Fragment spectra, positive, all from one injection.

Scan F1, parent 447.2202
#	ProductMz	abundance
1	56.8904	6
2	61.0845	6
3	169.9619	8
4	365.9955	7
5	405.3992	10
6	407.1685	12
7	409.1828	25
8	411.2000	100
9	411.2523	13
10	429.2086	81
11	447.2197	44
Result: Formula candidates: C25H35O5S+ 0.43; C19H36NaO10+ 0.40. Mass differences fit 2 H2O to 411.2000. Retention 4.6 min.

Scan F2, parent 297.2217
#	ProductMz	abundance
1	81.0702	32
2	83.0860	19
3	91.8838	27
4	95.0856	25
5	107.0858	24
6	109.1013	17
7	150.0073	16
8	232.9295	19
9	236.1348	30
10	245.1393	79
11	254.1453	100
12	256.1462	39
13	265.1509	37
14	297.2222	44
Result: Fragments with one fitting formula: 109.1013 C8H13+, 107.0858 C8H11+, 95.0856 C7H11+, 83.0860 C6H11+, 81.0702 C6H9+. Retention 3.9 min.

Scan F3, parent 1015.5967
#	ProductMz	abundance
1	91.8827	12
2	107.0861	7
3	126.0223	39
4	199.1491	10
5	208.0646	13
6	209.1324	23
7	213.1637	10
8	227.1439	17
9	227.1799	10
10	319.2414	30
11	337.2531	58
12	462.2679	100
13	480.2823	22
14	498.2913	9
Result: Fragments with one fitting formula: 107.0861 C8H11+. Retention 2.7 min.

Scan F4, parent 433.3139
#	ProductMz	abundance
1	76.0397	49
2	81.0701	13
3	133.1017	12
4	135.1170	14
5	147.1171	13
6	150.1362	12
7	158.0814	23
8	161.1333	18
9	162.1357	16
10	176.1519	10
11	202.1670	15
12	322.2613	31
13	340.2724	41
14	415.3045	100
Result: Mass differences fit H2O to 415.3045. Fragments with one fitting formula: 161.1333 C12H17+, 158.0814 C7H12NO3+, 135.1170 C10H15+, 133.1017 C10H13+, 81.0701 C6H9+, 76.0397 C2H6NO2+. Retention 3.1 min.

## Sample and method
Instrument: Q Exactive
Study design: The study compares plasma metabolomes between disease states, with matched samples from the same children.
Material: standard mix of compounds
Method: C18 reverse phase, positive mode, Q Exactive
Run type: standard
Extract: methanol-water 1:1
Title: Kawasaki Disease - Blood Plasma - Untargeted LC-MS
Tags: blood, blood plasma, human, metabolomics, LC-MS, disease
